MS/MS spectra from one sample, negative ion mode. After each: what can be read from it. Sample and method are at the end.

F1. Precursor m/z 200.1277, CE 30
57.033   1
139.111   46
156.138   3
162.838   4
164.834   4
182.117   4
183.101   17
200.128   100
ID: Tentatively 10-amino-10-oxodecanoic acid, NC(=O)CCCCCCCCC(=O)O (C10H19NO3, [M-H]-). Confidence 0.68. Retention time: 91 s.
Peak assignments: 139.111 C9H15O- (CH3NO2 lost); 156.138 C9H18NO- (CO2 lost); 182.117 C10H16NO2- (H2O lost); 183.101 C10H15O3- (NH3 lost); 200.128 precursor
Possible structures for C10H19NO3 [M-H]- (probability): 10-amino-10-oxodecanoic acid, NC(=O)CCCCCCCCC(=O)O (0.68); other (0.32)

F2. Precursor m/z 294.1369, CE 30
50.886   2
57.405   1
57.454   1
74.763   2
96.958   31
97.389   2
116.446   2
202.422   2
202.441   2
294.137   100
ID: Likely formula C12H25NO5S ([M-H]-, ion C12H24NO5S-). This scan alone may not settle the call. Confidence 0.75. Retention time: 91 s.
Peak assignments: 96.958 HO4S- (C12H23NO lost); 294.137 precursor

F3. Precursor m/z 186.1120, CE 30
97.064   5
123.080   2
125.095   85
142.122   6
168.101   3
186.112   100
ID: Tentatively 9-amino-9-oxononanoic acid, NC(=O)CCCCCCCC(=O)O (C9H17NO3, [M-H]-). Likely class: Fatty Acyls. Confidence 0.61. Retention time: 92 s.
Peak assignments: 97.064 C6H9O- (C3H7NO2 lost); 125.095 C8H13O- (CH3NO2 lost); 142.122 C8H16NO- (CO2 lost); 186.112 precursor
Possible structures for C9H17NO3 [M-H]- (probability): 9-amino-9-oxononanoic acid, NC(=O)CCCCCCCC(=O)O (0.61); 8-amino-2-methyl-8-oxooctanoic acid, CC(CCCCCC(N)=O)C(=O)O (0.04); other (0.35)

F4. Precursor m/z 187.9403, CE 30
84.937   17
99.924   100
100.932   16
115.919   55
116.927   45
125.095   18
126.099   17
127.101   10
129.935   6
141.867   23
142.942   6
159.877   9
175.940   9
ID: Likely inorganic or metal-containing ion. Confidence 0.80. Retention time: 92 s.

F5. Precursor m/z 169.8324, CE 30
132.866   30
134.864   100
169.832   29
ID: Likely inorganic or metal-containing ion. This scan alone may not settle the call. Confidence 0.78. Retention time: 94 s.

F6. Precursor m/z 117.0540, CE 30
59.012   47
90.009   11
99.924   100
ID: Composition C5H9O3-; not identified further. The spectrum may be mixed. Retention time: 98 s.

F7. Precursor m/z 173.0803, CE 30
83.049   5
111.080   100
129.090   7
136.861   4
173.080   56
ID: Likely Suberic acid, O=C(O)CCCCCCC(=O)O (C8H14O4, [M-H]-). Likely class: Fatty Acyls. Confidence 0.82. Retention time: 100 s.
Peak assignments: 83.049 C5H7O- (C3H6O3 lost); 111.080 C7H11O- (CH2O3 lost); 129.090 C7H13O2- (CO2 lost); 173.080 precursor
Possible structures for C8H14O4 [M-H]- (probability): Suberic acid, O=C(O)CCCCCCC(=O)O (0.82); other (0.18)

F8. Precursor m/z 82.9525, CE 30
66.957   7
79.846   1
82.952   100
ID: Likely inorganic or metal-containing ion. This scan alone may not settle the call. Confidence 0.78. Retention time: 101 s.

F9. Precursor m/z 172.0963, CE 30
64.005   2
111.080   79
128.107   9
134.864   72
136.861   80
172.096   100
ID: Ion formula probably C8H14NO3-. Retention time: 107 s.

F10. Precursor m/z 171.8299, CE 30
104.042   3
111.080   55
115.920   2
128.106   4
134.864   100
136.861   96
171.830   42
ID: Likely inorganic or metal-containing ion. Confidence 0.80. The spectrum may be mixed. Retention time: 114 s.

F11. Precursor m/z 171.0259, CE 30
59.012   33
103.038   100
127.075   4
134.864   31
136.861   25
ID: No confident formula. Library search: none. Retention time: 114 s.

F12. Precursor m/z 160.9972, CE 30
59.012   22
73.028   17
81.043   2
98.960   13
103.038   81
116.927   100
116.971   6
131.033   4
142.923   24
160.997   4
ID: No confident formula. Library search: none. The spectrum may be mixed. Retention time: 116 s.

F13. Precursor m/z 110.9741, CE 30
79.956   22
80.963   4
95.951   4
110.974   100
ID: Likely inorganic or metal-containing ion. Confidence 0.80. Retention time: 129 s.

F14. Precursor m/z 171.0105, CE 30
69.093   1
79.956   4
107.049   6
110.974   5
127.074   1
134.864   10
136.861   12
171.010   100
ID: Composition C7H7O3S-; not identified further. Retention time: 130 s.

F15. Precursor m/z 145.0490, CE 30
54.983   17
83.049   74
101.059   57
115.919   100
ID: Composition C6H9O4-; not identified further. Likely class: Fatty Acyls. Confidence 1.00. The spectrum may be mixed. Retention time: 132 s.
Peak assignments: 83.049 C5H7O- (CH2O3 lost); 101.059 C5H9O2- (CO2 lost)

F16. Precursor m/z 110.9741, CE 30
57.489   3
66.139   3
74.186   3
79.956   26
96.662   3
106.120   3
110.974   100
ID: Likely Methyl bisulfate, COS(=O)(=O)O (CH4O4S, [M-H]-). Likely class: Organic sulfuric acids and derivatives. This scan alone may not settle the call. Confidence 0.76. Retention time: 135 s.
Possible structures for CH4O4S [M-H]- (probability): Methyl bisulfate, COS(=O)(=O)O (0.76); other (0.24)

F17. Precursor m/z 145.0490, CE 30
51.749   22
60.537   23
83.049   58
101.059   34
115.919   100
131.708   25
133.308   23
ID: Composition C6H9O4-; not identified further. Much of the strong signal is not assigned to this ion. The spectrum may be mixed. Retention time: 135 s.

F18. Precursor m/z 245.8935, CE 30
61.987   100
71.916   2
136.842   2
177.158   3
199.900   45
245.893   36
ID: Ion formula probably C7H2BrClNO2-. Much of the strong signal is not assigned to this ion. Retention time: 137 s.

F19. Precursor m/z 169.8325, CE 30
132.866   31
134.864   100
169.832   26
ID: Likely inorganic or metal-containing ion. This scan alone may not settle the call. Confidence 0.78. Retention time: 143 s.

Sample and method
Source: Homo sapiens
Mass spectrometer: Thermo Q Exactive Plus Orbitrap
Preparation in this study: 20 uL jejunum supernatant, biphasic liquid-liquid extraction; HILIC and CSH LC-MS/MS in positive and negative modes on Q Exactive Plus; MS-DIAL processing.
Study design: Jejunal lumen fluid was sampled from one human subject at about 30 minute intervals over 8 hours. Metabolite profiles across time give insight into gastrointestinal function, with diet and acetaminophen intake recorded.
Method: HILIC, negative mode
Material: jejunum lumen supernatant
Time: time point 19
Sample metadata: factor: Time point 19
Dataset: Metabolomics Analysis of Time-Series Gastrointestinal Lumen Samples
